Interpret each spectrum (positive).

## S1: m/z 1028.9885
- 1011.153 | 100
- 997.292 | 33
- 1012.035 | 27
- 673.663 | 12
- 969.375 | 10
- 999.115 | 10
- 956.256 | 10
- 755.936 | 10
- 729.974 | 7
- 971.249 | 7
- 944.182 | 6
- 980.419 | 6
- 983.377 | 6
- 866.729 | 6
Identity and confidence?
Best ion formula, uncertain: C67H130NO5+. This scan alone may not settle the call. Much of the strong signal is not assigned to this ion. tR 75.3 min.

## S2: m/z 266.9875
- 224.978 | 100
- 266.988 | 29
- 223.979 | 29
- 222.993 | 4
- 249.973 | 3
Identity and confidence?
Likely inorganic or metal-containing ion. Estimated probability 0.80. tR 75.3 min.

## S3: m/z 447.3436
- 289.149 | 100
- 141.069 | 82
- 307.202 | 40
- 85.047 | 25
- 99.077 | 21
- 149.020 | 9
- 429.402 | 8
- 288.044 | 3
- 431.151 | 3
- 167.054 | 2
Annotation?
Best ion formula, uncertain: C28H47O4+. This scan alone may not settle the call. Much of the strong signal is not assigned to this ion. tR 75.6 min.

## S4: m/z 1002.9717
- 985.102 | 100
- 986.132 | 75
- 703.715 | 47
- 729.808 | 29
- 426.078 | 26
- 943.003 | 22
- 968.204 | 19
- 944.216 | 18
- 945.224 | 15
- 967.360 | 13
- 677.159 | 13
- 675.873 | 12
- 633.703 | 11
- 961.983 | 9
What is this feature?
Best ion formula, uncertain: C65H128NO5+. This scan alone may not settle the call. tR 75.3 min.

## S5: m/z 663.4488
- 495.264 | 100 = C30H40O4P+
- 551.326 | 72 = C34H48O4P+
- 607.389 | 20 = C38H56O4P+ loss of C4H8
- 439.202 | 13 = C26H32O4P+
- 356.388 | 2
- 663.454 | 2 = C42H64O4P+ (precursor)
What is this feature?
Tentatively Tris(2,4-di-tert-butylphenyl)phosphate, CC(C)(C)c1ccc(OP(=O)(Oc2ccc(C(C)(C)C)cc2C(C)(C)C)Oc2ccc(C(C)(C)C)cc2C(C)(C)C)c(C(C)(C)C)c1 (C42H63O4P, [M+H]+). Class: Organic phosphoric acids and derivatives. Estimated probability 0.54. tR 75.6 min.
Ranked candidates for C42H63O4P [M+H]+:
  Tris(2,4-di-tert-butylphenyl)phosphate, CC(C)(C)c1ccc(OP(=O)(Oc2ccc(C(C)(C)C)cc2C(C)(C)C)Oc2ccc(C(C)(C)C)cc2C(C)(C)C)c(C(C)(C)C)c1 (0.54)
  tris(3,5-ditert-butylphenyl) phosphate, CC(C)(C)c1cc(OP(=O)(Oc2cc(C(C)(C)C)cc(C(C)(C)C)c2)Oc2cc(C(C)(C)C)cc(C(C)(C)C)c2)cc(C(C)(C)C)c1 (0.04)
  other (0.42)

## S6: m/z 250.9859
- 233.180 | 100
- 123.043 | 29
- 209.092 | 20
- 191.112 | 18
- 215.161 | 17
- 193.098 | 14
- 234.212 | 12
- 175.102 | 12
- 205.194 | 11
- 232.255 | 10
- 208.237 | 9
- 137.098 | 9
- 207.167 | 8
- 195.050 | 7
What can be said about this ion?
Likely inorganic or metal-containing ion. This scan alone may not settle the call. Estimated probability 0.78. tR 75.7 min.

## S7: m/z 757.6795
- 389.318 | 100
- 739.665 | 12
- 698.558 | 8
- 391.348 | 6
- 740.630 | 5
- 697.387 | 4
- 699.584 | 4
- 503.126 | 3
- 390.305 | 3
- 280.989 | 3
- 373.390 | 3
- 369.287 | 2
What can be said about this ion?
Tentatively the lipid CE 24:1 (C51H90O2, [M+Na]+). This scan alone may not settle the call. Estimated probability 0.61. tR 75.9 min.

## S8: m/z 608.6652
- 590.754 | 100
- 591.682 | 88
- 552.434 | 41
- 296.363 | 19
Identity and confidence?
Likely inorganic or metal-containing ion. Estimated probability 0.80. tR 75.4 min.

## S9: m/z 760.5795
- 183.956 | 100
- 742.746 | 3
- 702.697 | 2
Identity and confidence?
Best ion formula, uncertain: C42H83NO8P+. This scan alone may not settle the call. Estimated probability 0.89. tR 76.0 min.

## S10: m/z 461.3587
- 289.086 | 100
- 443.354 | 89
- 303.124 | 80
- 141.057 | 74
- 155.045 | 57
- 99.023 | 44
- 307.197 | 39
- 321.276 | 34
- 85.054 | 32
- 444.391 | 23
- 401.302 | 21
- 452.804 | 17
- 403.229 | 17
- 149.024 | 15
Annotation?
Best ion formula, uncertain: C29H49O4+. This scan alone may not settle the call. Much of the strong signal is not assigned to this ion. tR 75.4 min.

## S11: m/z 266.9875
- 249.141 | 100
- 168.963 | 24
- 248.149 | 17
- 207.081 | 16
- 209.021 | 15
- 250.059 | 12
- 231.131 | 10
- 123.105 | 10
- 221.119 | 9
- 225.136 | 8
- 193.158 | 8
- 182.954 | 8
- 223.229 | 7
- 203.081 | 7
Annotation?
Likely inorganic or metal-containing ion. This scan alone may not settle the call. Estimated probability 0.78. tR 76.3 min.

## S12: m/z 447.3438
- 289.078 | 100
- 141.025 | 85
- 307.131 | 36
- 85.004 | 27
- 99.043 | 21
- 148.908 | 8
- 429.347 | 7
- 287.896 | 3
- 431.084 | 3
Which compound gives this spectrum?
Best ion formula, uncertain: C28H47O4+. This scan alone may not settle the call. Much of the strong signal is not assigned to this ion. tR 76.6 min.

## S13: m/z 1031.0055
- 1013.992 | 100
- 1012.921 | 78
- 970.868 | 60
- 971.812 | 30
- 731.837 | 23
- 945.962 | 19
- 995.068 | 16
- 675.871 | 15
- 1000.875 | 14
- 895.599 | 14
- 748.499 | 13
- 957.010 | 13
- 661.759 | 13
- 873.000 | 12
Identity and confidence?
Best ion formula, uncertain: C67H132NO5+. This scan alone may not settle the call. tR 75.9 min.

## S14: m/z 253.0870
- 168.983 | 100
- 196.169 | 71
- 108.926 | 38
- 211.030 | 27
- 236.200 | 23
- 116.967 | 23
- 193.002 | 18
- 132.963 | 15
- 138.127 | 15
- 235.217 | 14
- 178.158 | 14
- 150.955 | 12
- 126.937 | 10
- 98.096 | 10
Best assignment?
No confident match or formula. tR 75.9 min.

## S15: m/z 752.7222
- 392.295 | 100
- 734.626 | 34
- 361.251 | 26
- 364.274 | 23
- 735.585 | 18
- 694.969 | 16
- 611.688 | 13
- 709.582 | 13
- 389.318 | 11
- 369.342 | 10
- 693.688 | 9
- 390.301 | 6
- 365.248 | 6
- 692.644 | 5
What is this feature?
Best ion formula, uncertain: C51H94NO2+. tR 75.9 min.

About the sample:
Organism: Homo sapiens
Mass spectrometer: LTQ Orbitrap Velos
Time: 0 hours
Material: Calu-3 2B4 cells
Method: lipidomics, positive mode
Treatment: MERS-CoV delta35 mutant infection
Study: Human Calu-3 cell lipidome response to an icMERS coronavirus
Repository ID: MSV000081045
